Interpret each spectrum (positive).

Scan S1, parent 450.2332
83.050=48 = C5H7O+, 85.066=32, 111.045=129 = C6H7O2+, 138.889=35, 155.070=999 = C8H11O3+, 156.076=137, 173.083=194 = C8H13O4+, 203.864=30, 217.110=141, 218.113=39, 389.182=50 = C18H29O9+ loss of C2H7NO, 411.277=43, 433.207=737 = C20H33O10+ loss of NH3, 434.212=263
ID: Likely 1,4,7,14,17,20-hexaoxacyclohexacosane-8,13,21,26-tetrone, O=C1CCCCC(=O)OCCOCCOC(=O)CCCCC(=O)OCCOCCO1 (C20H32O10, [M+NH4]+). Likely class: Carboxylic acids and derivatives. It comes off at 11 s.
Ranked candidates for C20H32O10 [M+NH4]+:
- 1,4,7,14,17,20-hexaoxacyclohexacosane-8,13,21,26-tetrone, O=C1CCCCC(=O)OCCOCCOC(=O)CCCCC(=O)OCCOCCO1: 73%
- not listed: 27%

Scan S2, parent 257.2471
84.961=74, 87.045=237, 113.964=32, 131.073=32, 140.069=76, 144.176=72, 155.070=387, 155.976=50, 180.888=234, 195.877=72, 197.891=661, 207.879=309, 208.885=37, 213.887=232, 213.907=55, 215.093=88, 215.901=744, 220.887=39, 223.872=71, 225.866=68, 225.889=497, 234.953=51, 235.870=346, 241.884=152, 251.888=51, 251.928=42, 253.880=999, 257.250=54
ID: Likely inorganic or metal-containing ion. This scan alone may not settle the call. It comes off at 10 s.

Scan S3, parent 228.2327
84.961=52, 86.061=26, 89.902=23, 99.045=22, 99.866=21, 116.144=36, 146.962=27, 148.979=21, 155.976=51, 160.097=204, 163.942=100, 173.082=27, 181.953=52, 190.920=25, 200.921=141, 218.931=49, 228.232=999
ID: Likely inorganic or metal-containing ion. It comes off at 11 s.

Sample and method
Organism or sample type: Homo sapiens
Mass spectrometer: Q Exactive
Preparation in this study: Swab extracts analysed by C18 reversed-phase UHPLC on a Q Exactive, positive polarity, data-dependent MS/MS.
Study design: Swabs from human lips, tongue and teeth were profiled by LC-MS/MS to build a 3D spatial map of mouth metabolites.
Material: mouth swab
Method: C18 RP-UHPLC, Q Exactive, positive mode
Study: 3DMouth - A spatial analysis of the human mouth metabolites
Keywords: Human, Swab, Mouth, Teeth
Accession: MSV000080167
